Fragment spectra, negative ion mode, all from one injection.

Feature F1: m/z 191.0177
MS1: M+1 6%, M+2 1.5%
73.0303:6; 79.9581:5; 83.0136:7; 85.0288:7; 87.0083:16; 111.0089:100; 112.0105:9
[M-H]- of C6H8O7; best candidate, uncertain: Citric acid, O=C(O)CC(O)(CC(=O)O)C(=O)O. A better scan would help confirm this. Retention time: 55 s. Energy setting: 15.
Structure candidates for C6H8O7 [M-H]-, most likely first: Citric acid, O=C(O)CC(O)(CC(=O)O)C(=O)O 0.53; 2-(dioxiran-3-ylmethyl)-2-hydroxybutanedioic acid, O=C(O)CC(O)(CC1OO1)C(=O)O 0.07; 2-(1-hydroperoxyethenyl)-2-hydroxybutanedioic acid, C=C(OO)C(O)(CC(=O)O)C(=O)O 0.03; not listed 0.37
Fragment ions: 73.0303 C3H5O2-; 83.0136 C4H3O2-; 85.0288 C4H5O2-; 87.0083 C3H3O3-; 111.0089 C5H3O3-

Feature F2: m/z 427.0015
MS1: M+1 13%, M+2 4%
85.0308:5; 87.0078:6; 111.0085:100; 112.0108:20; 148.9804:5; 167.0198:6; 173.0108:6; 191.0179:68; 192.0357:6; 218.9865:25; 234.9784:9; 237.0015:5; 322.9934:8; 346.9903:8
Candidate ion formulas, none certain: C14H11N4O8S2- (score 0.21, explains 97%). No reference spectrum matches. Retention time: 65 s. Energy setting: 15.

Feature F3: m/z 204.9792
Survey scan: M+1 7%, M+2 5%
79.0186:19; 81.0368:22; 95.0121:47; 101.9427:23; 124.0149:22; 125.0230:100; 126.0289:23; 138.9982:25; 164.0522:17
Composition C6H5O6S-; not identified further. A better scan would help confirm this. Much of the strong signal is not assigned to this ion. Retention time: 78 s. Energy setting: 15.

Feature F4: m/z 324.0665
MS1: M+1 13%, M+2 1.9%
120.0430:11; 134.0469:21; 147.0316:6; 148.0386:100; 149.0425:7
Candidate ion formulas, none certain: C13H14N3O5S- (score 0.49, explains 86%). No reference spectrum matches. Retention time: 88 s. Energy setting: 15.

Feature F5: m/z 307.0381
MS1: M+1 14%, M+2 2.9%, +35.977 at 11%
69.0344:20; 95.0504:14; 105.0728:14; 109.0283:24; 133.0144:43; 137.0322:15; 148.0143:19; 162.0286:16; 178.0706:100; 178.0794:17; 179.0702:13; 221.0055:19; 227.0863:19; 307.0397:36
Formula: undetermined. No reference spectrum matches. Retention time: 101 s. Energy setting: 15.

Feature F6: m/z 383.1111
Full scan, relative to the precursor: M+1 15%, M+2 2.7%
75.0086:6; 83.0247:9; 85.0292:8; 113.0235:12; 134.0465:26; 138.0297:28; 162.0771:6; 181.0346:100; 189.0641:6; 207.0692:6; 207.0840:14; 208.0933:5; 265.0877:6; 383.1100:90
Formula: undetermined. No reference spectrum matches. Retention time: 104 s. Energy setting: 15.

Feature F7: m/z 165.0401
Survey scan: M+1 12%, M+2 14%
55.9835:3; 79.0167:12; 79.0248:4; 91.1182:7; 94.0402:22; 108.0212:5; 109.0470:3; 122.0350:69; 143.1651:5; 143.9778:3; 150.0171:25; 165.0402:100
Neutral losses: HNCO to 122.0350. Formula: undetermined. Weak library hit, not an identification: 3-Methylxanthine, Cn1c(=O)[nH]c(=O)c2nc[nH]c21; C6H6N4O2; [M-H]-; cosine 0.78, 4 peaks. Retention time: 108 s. Energy setting: 15.

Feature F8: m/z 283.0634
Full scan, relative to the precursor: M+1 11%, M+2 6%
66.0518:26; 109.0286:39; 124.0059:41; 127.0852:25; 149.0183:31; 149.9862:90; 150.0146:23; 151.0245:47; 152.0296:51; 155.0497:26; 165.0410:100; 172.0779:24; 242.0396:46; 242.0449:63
Formula: undetermined. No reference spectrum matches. Retention time: 109 s. Energy setting: 15.

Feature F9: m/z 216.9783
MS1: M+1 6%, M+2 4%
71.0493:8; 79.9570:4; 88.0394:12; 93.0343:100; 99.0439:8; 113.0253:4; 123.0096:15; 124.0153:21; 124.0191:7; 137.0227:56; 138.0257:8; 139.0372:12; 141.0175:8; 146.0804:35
Neutral losses: SO3 to 137.0227. Formula: undetermined. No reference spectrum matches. Retention time: 118 s. Energy setting: 15.

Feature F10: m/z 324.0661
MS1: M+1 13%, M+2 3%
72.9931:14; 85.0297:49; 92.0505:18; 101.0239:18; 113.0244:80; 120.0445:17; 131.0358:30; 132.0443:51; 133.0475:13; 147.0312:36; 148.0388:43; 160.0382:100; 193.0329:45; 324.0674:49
Candidate ion formulas, none certain: C13H14N3O5S- (score 0.64, explains 93%). The first would be C13H15N3O5S as [M-H]-. If C13H14N3O5S-: assigned ions: 193.0329 C10H9O2S-, 147.0312 C5H7O5-, 132.0443 C8H6NO-, 131.0358 C5H7O4-, 120.0445 C7H6NO-, 113.0244 C5H5O3-, 101.0239 C4H5O3-, 92.0505 C6H6N-, 85.0297 C4H5O2-, 72.9931 C2HO3-. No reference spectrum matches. Retention time: 123 s. Energy setting: 15.

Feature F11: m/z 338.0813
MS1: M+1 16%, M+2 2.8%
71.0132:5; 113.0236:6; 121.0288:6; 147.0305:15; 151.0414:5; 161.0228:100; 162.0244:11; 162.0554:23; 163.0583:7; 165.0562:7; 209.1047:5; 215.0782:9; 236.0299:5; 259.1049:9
Candidate ion formulas, none certain: C14H16N3O5S- (score 0.79, explains 91%). The first would be C14H17N3O5S as [M-H]-. If C14H16N3O5S-: fragment formulas: 165.0562 C9H9O3-, 162.0554 C9H8NO2-, 151.0414 C8H7O3-, 147.0305 C5H7O5-, 121.0288 C7H5O2-, 113.0236 C5H5O3-, 71.0132 C3H3O2-. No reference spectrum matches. Retention time: 127 s. Energy setting: 15.

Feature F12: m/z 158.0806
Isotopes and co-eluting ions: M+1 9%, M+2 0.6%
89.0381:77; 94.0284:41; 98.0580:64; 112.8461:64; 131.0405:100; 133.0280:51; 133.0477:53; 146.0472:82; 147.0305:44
Best ion formula, uncertain: C7H12NO3-. A better scan would help confirm this. Much of the strong signal is not assigned to this ion. Retention time: 139 s. Energy setting: 15.

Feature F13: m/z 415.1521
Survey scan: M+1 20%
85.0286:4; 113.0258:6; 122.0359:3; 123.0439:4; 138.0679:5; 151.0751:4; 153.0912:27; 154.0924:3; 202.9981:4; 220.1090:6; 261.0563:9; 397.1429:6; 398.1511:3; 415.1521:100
Neutral losses: H2O to 397.1429. Formula: undetermined. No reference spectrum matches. Retention time: 141 s. Energy setting: 15.

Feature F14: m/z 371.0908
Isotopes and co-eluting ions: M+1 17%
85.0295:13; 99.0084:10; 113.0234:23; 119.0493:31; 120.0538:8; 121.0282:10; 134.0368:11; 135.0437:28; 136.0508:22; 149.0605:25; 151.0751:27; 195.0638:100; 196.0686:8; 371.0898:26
Formula: undetermined. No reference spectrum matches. Retention time: 142 s. Energy setting: 15.

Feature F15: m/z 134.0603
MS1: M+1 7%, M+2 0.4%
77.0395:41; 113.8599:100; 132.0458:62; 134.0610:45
Best ion formula, uncertain: C8H8NO-. Possibly formed in the source. Retention time: 149 s. Energy setting: 15.

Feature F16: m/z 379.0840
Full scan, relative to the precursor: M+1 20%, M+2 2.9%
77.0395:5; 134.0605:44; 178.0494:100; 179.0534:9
Formula: undetermined. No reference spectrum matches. Retention time: 150 s. Energy setting: 15.

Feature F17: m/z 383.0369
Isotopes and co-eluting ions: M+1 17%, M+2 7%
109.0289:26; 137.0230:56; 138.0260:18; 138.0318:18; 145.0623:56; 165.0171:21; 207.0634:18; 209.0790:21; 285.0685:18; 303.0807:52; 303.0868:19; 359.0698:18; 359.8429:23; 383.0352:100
Neutral losses: SO3 to 303.0807. Formula: undetermined. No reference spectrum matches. Retention time: 151 s. Energy setting: 15.

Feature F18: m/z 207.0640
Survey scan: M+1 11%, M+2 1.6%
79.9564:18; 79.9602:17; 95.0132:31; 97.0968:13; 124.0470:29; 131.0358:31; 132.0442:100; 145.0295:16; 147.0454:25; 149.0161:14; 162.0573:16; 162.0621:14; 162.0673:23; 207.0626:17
Formula: undetermined. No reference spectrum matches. Retention time: 155 s. Energy setting: 15.

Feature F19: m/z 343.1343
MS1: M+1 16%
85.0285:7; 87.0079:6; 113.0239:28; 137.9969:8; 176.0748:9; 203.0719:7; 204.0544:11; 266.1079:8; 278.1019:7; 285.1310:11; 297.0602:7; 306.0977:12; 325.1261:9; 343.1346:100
Neutral losses: H2O to 325.1261. Formula: undetermined. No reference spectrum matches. Retention time: 158 s. Energy setting: 15.

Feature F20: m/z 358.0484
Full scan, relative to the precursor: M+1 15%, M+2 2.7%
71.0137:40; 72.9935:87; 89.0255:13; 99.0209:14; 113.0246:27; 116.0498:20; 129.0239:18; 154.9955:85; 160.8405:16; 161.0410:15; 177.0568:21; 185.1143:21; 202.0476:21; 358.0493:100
Formula: undetermined. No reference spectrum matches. Retention time: 161 s. Energy setting: 15.

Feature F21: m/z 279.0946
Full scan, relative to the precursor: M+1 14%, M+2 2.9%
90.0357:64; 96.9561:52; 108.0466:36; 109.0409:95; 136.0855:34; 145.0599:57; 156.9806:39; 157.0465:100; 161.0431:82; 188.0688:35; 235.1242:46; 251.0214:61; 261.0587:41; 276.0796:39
Formula: undetermined. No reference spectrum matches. Retention time: 167 s. Energy setting: 15.

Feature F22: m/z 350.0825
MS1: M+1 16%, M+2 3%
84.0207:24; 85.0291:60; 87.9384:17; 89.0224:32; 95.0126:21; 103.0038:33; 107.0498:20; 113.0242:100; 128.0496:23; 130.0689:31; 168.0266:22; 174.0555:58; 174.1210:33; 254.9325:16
Candidate ion formulas, none certain: C15H16N3O5S- (score 0.27, explains 72%). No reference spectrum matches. Retention time: 169 s. Energy setting: 15.

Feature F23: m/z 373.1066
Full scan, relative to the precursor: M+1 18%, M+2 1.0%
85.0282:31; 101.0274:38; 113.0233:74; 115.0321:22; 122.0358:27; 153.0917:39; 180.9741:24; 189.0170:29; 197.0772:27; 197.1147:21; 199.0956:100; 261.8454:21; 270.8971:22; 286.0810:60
Neutral losses: C6H8O6 to 197.0772. Formula: undetermined. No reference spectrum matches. Retention time: 187 s. Energy setting: 15.

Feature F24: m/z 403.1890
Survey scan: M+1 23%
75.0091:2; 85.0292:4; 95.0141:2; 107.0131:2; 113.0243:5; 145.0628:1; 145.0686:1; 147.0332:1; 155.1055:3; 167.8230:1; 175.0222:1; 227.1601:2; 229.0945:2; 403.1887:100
Formula: undetermined. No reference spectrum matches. Retention time: 187 s. Energy setting: 15.

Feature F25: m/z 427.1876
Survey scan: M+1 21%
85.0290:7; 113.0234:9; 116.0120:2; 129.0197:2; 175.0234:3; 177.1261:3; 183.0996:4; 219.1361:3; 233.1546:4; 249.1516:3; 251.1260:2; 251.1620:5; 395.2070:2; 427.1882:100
Formula: undetermined. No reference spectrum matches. Retention time: 195 s. Energy setting: 15.

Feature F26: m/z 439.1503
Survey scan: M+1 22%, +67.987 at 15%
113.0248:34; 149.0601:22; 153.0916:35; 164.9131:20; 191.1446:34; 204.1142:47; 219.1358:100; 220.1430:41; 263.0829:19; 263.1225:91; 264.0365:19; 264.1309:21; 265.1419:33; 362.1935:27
Formula: undetermined. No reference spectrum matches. Retention time: 204 s. Energy setting: 15.

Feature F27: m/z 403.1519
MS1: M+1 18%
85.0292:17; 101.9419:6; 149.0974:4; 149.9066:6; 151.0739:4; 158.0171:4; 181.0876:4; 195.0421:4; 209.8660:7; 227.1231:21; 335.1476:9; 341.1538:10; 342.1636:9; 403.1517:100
Candidate ion formulas, none certain: C20H23N2O7- (score 0.58, explains 75%). The first would be C20H24N2O7 as [M-H]-. If C20H23N2O7-: main product ions: 341.1538 C19H21N2O4-, 335.1476 C18H23O6-, 195.0421 C8H7N2O4-, 181.0876 C10H13O3-, 151.0739 C4H11N2O4-, 149.0974 C10H13O-, 85.0292 C4H5O2-. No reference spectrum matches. Retention time: 207 s. Energy setting: 15.

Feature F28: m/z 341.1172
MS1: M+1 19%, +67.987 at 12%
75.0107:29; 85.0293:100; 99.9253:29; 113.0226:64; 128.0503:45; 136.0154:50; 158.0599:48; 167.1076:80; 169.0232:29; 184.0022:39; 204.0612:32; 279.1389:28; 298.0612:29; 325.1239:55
Formula: undetermined. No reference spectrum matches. Retention time: 208 s. Energy setting: 15.

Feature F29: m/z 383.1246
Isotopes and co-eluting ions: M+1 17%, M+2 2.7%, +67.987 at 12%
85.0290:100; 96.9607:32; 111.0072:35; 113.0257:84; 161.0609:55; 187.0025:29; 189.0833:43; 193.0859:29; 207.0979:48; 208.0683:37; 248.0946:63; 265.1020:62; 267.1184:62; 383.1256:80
Formula: undetermined. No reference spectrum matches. Retention time: 218 s. Energy setting: 15.

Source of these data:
Acquired on: Waters SYNAPT G2-S
